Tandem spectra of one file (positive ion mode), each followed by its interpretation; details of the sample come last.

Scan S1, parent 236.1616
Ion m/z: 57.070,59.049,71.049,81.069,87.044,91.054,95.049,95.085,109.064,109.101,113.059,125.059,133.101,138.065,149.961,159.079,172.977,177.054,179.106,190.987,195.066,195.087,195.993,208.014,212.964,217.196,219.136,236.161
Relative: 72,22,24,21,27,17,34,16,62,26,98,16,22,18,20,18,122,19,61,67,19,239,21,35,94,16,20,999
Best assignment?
Composition C12H23NNaO2+; not identified further. This ion alone may not settle the call. RT 286 s.

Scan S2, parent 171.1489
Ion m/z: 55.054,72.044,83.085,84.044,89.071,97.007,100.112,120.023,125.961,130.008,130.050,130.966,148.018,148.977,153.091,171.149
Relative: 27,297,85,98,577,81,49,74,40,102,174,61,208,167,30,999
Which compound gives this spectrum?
C9H19N2O+; most likely C9H18N2O as [M+H]+. No structure assigned. A better scan would help confirm this. RT 286 s.

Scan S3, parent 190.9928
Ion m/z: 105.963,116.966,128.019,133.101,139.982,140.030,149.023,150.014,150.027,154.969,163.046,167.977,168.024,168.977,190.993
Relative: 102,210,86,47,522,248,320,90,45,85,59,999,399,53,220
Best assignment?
Reads as inorganic or metal-containing ion. RT 286 s.

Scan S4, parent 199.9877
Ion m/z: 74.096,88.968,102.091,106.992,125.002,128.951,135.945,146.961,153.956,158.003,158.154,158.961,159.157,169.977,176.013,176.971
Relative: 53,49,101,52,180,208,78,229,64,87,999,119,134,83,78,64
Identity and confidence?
Probably not a sample metabolite as such: iron adduct ion, FeC5H8N2O3+. RT 288 s.

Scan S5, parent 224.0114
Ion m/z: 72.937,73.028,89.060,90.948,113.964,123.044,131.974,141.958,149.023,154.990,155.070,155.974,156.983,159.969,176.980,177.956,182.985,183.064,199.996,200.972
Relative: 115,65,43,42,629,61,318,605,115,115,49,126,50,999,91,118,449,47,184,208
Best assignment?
Probably not a sample metabolite as such: iron adduct ion, FeC7H10N3O2+. RT 288 s.

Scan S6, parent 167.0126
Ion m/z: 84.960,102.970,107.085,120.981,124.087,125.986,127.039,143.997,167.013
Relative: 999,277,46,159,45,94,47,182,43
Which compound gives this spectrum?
Reads as inorganic or metal-containing ion. RT 290 s.

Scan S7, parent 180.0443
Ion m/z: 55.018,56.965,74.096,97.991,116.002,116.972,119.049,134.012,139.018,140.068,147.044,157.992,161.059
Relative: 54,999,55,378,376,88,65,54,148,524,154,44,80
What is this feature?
Fragments with one fitting formula: 55.018 C3H3O+. RT 292 s.

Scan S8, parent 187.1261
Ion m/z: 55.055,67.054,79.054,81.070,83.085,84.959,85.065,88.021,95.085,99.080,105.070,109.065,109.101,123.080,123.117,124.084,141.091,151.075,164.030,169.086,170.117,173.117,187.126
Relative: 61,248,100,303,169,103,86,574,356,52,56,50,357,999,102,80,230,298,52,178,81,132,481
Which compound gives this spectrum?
Peaks explained: 109.101 C8H13+, 95.085 C7H11+, 88.021 C3H6NS+. Ion formula probably C9H19N2S+. RT 294 s.
Possible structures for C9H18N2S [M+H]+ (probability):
- 3-cyclohexyl-1,1-dimethylthiourea, CN(C)C(=S)NC1CCCCC1 37%
- other 63%

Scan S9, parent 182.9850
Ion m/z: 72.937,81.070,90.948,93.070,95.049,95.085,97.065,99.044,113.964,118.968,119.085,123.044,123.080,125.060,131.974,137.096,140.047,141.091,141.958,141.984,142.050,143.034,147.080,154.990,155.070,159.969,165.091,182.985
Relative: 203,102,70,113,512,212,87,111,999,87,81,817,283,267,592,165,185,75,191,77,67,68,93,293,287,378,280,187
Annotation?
Probably not a sample metabolite as such: iron adduct ion, FeC5H7N2O2+. A better scan would help confirm this. RT 294 s.

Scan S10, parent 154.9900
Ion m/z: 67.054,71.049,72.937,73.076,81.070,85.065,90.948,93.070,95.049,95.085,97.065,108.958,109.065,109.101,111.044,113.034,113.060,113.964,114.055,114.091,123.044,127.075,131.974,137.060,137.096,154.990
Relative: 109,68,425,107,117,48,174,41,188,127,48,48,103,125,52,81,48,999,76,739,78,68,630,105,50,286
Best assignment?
Probably not a sample metabolite as such: iron adduct ion, FeC4H7N2O+. RT 294 s.

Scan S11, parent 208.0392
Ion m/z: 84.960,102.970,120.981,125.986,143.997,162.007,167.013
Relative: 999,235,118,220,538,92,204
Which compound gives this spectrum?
Probably not a sample metabolite as such: calcium adduct ion, CaC7H10N3O2+. RT 296 s.

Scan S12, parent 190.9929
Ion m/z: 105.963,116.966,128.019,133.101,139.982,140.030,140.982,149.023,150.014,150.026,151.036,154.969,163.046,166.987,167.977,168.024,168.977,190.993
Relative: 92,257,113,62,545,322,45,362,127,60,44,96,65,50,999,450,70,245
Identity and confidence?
Reads as inorganic or metal-containing ion. RT 298 s.

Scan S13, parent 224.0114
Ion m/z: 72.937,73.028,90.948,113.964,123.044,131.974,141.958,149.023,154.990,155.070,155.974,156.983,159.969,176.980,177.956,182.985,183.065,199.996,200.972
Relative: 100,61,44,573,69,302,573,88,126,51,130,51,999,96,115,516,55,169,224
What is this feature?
Probably not a sample metabolite as such: iron adduct ion, FeC7H10N3O2+. RT 299 s.

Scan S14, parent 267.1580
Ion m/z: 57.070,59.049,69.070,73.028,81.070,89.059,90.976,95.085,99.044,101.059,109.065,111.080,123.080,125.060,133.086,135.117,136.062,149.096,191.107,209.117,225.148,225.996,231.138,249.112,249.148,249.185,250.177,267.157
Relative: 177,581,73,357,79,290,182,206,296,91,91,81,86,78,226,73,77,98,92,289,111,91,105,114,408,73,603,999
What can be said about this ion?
Precursor loses H2O to 249.148, 2 H2O to 231.138, C2H2O to 225.148. Fragments with one fitting formula: 149.096 C10H13O+, 133.086 C6H13O3+, 99.044 C5H7O2+, 95.085 C7H11+, 89.059 C4H9O2+, 73.028 C3H5O2+, 59.049 C3H7O+, 57.070 C4H9+. RT 299 s.

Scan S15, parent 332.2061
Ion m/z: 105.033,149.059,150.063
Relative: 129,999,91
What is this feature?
C16H30NO6+; most likely C16H26O6 as [M+NH4]+. No structure assigned. A better scan would help confirm this. RT 302 s.

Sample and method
Acquired on: Q Exactive
Method: C18 positive ESI Q Exactive Plus
Run type: blank
Study: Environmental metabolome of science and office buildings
